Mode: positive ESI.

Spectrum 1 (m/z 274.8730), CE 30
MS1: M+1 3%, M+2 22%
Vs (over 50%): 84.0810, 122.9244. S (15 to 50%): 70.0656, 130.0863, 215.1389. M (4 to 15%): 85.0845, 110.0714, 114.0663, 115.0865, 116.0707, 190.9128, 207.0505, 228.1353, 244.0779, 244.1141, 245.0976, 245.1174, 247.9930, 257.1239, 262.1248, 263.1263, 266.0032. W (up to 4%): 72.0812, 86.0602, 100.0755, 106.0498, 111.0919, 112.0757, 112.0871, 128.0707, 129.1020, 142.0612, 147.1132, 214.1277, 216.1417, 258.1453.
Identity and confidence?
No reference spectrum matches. No formula scored well. By mass alone: 70.0656 C4H8N+. Often a marker: 70.0656 (proline immonium); isomers are possible. It comes off at 0.7 min.

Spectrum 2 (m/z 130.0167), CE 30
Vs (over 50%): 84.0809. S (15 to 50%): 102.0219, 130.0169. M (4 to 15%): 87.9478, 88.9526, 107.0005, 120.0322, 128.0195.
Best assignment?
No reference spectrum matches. No formula scored well. The spectrum may be mixed. It comes off at 0.7 min.

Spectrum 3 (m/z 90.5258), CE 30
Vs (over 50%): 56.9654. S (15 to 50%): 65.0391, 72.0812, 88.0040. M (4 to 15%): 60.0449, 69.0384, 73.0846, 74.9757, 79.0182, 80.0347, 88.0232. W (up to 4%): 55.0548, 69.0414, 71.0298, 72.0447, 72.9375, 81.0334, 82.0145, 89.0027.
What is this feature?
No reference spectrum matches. No formula scored well. The spectrum may be mixed. It comes off at 0.9 min.

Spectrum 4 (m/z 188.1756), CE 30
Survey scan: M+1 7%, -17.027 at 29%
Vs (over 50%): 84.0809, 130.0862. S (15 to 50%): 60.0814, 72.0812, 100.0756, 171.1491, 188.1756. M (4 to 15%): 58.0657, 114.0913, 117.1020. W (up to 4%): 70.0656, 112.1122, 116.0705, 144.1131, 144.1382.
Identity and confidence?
Tentatively N1-Acetylspermidine, CC(=O)NCCCNCCCCN (C9H21N3O, [M+H]+). Class: Carboximidic acids and derivatives. (p = 0.58). It comes off at 0.7 min.
Annotated peaks: 58.0657 = C3H8N+ | 60.0814 = C3H10N+ | 72.0812 = C4H10N+ | 84.0809 = C5H10N+ | 100.0756 = C5H10NO+ (C4H12N2 lost) | 114.0913 = C6H12NO+ (C3H10N2 lost) | 117.1020 = C5H13N2O+ (C4H9N lost) | 171.1491 = C9H19N2O+ (NH3 lost) | 188.1756 = precursor
Candidates for C9H21N3O [M+H]+, with the chance of each: 0.58 N1-Acetylspermidine, CC(=O)NCCCNCCCCN | 0.03 N8-Acetylspermidine, CC(=O)NCCCCNCCCN | 0.39 something else

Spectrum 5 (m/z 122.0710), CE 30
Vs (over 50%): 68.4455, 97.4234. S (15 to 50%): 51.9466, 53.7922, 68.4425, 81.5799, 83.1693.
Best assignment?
The ion is C6H8N3+. May be an in-source fragment. Much of the strong signal is not assigned to this ion. The spectrum may be mixed. It comes off at 0.8 min.

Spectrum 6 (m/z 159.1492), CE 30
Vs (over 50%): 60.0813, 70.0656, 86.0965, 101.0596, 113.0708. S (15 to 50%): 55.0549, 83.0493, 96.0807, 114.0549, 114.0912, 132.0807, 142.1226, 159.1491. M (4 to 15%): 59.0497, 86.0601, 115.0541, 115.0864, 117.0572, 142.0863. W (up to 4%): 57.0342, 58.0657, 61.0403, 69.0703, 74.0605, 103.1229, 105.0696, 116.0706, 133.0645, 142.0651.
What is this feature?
[M+H]+ of C8H18N2O, probably C3:0 Cadaverine, CCC(=O)NCCCCCN. Class: Carboxylic acids and derivatives. (p = 0.80) The spectrum may be mixed. It comes off at 0.9 min.
Annotated peaks: 55.0549 = C4H7+ | 59.0497 = C3H7O+ | 60.0813 = C3H10N+ (C5H9NO lost) | 70.0656 = C4H8N+ (C4H11NO lost) | 83.0493 = C5H7O+ (C3H12N2 lost) | 86.0601 = C4H8NO+ (piece *CNC(=O)CC) | 86.0965 = C5H12N+ (piece *CCCCCN) | 96.0807 = C6H10N+ (C2H9NO lost) | 114.0912 = C6H12NO+ (C2H7N lost) | 115.0864 = C5H11N2O+ (C3H8 lost) | 142.1226 = C8H16NO+ (NH3 lost) | 159.1491 = precursor
Candidates for C8H18N2O [M+H]+, with the chance of each: 0.80 C3:0 Cadaverine, CCC(=O)NCCCCCN | 0.20 something else

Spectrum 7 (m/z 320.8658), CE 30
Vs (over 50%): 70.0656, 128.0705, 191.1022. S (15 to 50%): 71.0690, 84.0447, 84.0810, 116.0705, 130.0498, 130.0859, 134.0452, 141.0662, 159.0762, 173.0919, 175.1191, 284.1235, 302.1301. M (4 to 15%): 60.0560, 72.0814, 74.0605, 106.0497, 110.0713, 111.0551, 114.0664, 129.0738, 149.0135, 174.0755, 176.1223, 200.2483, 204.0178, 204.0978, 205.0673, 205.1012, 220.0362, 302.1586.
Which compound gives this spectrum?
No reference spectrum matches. No formula scored well. By mass alone: 116.0705 C5H10NO2+, 111.0551 C5H7N2O+, 110.0713 C5H8N3+, 106.0497 C3H8NO3+, 84.0810 C5H10N+, 84.0447 C4H6NO+, 74.0605 C3H8NO+, 72.0814 C4H10N+, 70.0656 C4H8N+. Often a marker: 84.0810 (lysine or pipecolate immonium), 84.0447 (glutamate or glutamine fragment), 70.0656 (proline immonium); isomers are possible. It comes off at 0.8 min.

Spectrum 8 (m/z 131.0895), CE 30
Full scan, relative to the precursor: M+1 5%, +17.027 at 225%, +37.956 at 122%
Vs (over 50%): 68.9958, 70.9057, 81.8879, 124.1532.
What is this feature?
Ion formula probably C6H12NO2+. The selected precursor is its M+1 isotope peak. It comes off at 0.7 min.

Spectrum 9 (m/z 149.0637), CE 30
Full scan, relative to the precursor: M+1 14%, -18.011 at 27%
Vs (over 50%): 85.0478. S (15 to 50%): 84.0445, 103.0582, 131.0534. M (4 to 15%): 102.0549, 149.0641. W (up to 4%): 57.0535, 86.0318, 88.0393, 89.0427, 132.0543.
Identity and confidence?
The ion is C5H10NO4+. The selected precursor is its M+1 isotope peak. It comes off at 0.8 min.

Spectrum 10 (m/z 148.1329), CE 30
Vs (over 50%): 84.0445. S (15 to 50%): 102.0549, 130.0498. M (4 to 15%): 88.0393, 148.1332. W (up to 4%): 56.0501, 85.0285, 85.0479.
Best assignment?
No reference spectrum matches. No formula scored well. The spectrum may be mixed. It comes off at 0.8 min.

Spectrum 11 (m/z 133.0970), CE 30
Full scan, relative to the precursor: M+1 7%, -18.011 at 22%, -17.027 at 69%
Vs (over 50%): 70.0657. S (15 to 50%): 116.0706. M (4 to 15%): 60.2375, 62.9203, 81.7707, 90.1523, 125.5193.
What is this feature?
Ion C5H13N2O2+, likely [M+H]+ of C5H12N2O2; structure open. (p = 0.71). It comes off at 0.7 min.
Annotated peaks: 70.0657 = C4H8N+ (CH5NO2 lost) | 116.0706 = C5H10NO2+ (NH3 lost)
Candidates for C5H12N2O2 [M+H]+, with the chance of each: 0.27 Ornithine, NCCCC(N)C(=O)O | 0.73 something else

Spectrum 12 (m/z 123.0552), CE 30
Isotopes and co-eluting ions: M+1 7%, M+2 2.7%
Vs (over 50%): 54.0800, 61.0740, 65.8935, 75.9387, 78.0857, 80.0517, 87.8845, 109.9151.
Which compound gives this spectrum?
Ion C6H7N2O+, likely [M+H]+ of C6H6N2O; structure open. Much of the strong signal is not assigned to this ion. It comes off at 0.9 min.

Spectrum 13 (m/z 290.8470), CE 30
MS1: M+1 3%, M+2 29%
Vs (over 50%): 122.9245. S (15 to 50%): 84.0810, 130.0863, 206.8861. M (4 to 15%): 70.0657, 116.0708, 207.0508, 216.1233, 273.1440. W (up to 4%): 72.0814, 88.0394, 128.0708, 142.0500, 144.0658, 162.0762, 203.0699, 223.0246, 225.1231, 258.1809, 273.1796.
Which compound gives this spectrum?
Reads as inorganic or metal-containing ion. This scan alone may not settle the call. (p = 0.78). It comes off at 0.7 min.

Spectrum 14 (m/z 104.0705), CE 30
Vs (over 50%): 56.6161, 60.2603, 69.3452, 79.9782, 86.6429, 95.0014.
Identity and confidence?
Ion formula probably C4H10NO2+. May be an in-source fragment. Much of the strong signal is not assigned to this ion. The spectrum may be mixed. It comes off at 0.8 min.

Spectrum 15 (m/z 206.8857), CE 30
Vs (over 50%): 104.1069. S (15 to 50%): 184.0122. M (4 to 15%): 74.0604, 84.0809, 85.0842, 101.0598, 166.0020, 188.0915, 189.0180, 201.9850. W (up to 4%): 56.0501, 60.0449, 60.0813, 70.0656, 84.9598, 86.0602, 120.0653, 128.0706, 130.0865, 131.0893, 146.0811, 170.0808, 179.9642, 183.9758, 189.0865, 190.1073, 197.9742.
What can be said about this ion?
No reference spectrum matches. No formula scored well. The spectrum may be mixed. It comes off at 0.8 min.

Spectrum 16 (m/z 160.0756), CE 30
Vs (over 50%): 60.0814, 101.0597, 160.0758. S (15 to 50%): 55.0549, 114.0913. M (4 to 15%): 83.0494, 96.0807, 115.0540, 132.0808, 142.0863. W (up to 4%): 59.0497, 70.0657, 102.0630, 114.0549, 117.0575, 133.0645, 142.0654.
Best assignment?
Ion C10H10NO+, likely [M+H]+ of C10H9NO; structure open. The spectrum may be mixed. It comes off at 0.9 min.

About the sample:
Acquired on: Thermo Scientific Q Exactive Plus
